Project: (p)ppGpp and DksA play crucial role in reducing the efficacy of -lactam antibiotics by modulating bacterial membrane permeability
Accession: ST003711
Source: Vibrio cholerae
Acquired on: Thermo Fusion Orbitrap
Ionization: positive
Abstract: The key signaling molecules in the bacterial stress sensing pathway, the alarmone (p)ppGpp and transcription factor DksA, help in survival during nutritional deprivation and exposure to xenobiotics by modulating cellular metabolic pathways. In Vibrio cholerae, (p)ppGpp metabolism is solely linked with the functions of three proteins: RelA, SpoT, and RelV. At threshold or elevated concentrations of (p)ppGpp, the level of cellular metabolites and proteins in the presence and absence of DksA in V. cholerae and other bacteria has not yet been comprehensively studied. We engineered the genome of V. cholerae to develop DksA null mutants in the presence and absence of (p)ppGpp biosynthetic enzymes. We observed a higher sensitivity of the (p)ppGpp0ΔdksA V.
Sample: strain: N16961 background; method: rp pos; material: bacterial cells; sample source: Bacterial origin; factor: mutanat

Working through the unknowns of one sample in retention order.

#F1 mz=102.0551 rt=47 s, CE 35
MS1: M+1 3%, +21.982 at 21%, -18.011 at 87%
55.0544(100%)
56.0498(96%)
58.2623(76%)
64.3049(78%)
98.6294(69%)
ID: Ion formula C4H8NO2+; adduct and structure open. May be an in-source fragment.

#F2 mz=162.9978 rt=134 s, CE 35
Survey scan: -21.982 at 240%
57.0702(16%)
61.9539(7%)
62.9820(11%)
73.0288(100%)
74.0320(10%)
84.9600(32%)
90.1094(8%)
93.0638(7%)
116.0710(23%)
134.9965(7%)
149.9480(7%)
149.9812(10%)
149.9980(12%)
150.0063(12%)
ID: Not annotated.

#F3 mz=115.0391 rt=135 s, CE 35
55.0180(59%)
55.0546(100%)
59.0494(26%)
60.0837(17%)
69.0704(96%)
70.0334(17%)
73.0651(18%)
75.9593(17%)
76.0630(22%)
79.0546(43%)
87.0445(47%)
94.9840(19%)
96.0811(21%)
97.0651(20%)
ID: Best ion formula, uncertain: C5H7O3+. May be an in-source fragment. The spectrum may be mixed.

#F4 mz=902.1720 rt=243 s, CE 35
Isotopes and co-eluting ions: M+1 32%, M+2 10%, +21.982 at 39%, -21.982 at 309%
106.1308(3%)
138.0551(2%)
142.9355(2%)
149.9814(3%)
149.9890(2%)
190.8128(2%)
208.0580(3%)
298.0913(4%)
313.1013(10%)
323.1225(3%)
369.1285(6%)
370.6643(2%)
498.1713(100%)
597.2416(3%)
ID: [M+Na]+ of C28H43N5O23P2; a weak lead is UDP-N-acetylmuramoyl-alanyl-glutamate, CC(=O)NC1C(OP(=O)(O)OP(=O)(O)OCC2OC(n3ccc(=O)[nH]c3=O)C(O)C2O)OC(CO)C(O)C1OC(C)C(=O)NC(C)C(=O)NC(CCC(=O)O)C(=O)O or something close to it.
Candidates for C28H43N5O23P2 [M+Na]+, with the chance of each: UDP-N-acetylmuramoyl-alanyl-glutamate, CC(=O)NC1C(OP(=O)(O)OP(=O)(O)OCC2OC(n3ccc(=O)[nH]c3=O)C(O)C2O)OC(CO)C(O)C1OC(C)C(=O)NC(C)C(=O)NC(CCC(=O)O)C(=O)O 0.59; none of these 0.41

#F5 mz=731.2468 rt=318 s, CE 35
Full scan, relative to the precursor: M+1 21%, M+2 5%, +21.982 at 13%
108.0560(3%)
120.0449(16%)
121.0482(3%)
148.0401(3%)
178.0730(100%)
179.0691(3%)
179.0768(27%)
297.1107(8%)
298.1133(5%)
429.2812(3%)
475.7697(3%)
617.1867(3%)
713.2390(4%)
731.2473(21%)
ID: Best ion formula, uncertain: C30H36N9O13+. Class: Carboxylic acids and derivatives. The selected precursor is its M+1 isotope peak.

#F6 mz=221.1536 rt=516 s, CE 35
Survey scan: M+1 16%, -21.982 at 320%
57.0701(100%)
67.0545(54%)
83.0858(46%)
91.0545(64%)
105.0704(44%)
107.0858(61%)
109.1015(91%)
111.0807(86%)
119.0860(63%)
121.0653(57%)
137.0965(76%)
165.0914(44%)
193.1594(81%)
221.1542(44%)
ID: The ion at 111.0807 would be the monomer if this is a proton-bound dimer. Neutral losses: CO to 193.1594, C4H8 to 165.0914. Low-mass fragments fit 137.0965 C9H13O+, 121.0653 C8H9O+, 119.0860 C9H11+, 111.0807 C7H11O+, 109.1015 C8H13+, 107.0858 C8H11+, 105.0704 C8H9+, 91.0545 C7H7+, 83.0858 C6H11+, 67.0545 C5H7+, 57.0701 C4H9+.

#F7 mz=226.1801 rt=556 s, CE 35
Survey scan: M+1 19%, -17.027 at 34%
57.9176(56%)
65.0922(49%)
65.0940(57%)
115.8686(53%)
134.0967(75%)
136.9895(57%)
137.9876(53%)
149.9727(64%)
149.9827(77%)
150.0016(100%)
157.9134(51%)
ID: Ion formula C13H24NO2+; adduct and structure open. This scan alone may not settle the call. Some main peaks are unassigned, so the spectrum may be mixed.

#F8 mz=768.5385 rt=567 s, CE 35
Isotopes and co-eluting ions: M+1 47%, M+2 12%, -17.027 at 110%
293.1873(3%)
302.1877(4%) C17H24N3O2+
376.2613(100%) C21H34N3O3+
393.2878(6%) C21H37N4O3+
ID: Tentatively CC(C)(C)C(=O)Nc1cc(NC(=O)C(C)(C)C)cc(NC(=O)C(C)(C)C)c1 (C21H33N3O3, [2M+NH4]+). Class: Benzene and substituted derivatives. Another ion of the same compound would help confirm this.

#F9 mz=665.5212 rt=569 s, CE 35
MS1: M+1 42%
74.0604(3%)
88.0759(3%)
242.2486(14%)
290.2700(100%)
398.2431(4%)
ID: Ranked ion formulas (unconfirmed): C37H69N4O6+, score 0.16.

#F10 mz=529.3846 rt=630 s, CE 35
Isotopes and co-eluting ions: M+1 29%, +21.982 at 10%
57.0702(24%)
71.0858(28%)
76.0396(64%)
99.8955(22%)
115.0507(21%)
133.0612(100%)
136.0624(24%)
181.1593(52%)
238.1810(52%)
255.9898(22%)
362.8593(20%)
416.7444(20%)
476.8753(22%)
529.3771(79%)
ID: Ranked ion formulas (unconfirmed): C28H53N2O7+, score 0.24. Low-mass fragments fit 136.0624 C5H6N5+, 115.0507 C4H7N2O2+, 76.0396 C2H6NO2+, 71.0858 C5H11+, 57.0702 C4H9+.

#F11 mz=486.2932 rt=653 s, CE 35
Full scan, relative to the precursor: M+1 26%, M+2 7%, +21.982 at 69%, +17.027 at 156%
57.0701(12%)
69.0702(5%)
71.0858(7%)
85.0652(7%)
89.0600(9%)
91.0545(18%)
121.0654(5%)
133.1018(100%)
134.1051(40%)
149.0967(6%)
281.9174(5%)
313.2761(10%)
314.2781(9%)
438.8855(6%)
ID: Best ion formula, uncertain: C22H46O9P+. The selected precursor is its M+1 isotope peak.

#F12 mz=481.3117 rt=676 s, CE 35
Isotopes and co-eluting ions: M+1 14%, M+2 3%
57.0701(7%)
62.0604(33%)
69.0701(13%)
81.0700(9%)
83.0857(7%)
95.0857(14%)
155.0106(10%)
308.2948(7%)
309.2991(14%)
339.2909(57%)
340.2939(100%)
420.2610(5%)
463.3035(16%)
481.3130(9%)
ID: Ion formula C23H47NO7P+; adduct and structure open. The selected precursor is its M+1 isotope peak.

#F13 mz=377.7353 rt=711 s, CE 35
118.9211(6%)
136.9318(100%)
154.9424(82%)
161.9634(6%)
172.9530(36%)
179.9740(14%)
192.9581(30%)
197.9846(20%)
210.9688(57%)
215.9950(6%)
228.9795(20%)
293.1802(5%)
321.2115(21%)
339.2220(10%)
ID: Reads as inorganic or metal-containing ion.

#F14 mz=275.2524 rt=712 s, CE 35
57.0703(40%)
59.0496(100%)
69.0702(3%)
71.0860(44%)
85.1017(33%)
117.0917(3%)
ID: Low-mass fragments fit 85.1017 C6H13+, 71.0860 C5H11+, 59.0496 C3H7O+, 57.0703 C4H9+.

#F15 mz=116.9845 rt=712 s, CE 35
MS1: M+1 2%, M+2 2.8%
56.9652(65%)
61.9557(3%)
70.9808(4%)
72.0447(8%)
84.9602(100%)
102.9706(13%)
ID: Reads as inorganic or metal-containing ion.

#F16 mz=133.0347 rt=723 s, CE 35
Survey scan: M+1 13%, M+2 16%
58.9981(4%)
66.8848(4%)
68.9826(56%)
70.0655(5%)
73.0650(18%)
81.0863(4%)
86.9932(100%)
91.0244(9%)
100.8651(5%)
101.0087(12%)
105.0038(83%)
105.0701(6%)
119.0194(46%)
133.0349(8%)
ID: Likely magnesium adduct ion: MgC3H9O4+.

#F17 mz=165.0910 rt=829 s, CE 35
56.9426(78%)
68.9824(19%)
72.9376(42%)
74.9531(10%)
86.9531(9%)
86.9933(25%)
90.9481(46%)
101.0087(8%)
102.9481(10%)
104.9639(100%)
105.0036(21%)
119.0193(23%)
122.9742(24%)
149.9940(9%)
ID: Best ion formula, uncertain: C10H13O2+. Some main peaks are unassigned, so the spectrum may be mixed. The spectrum may be mixed.
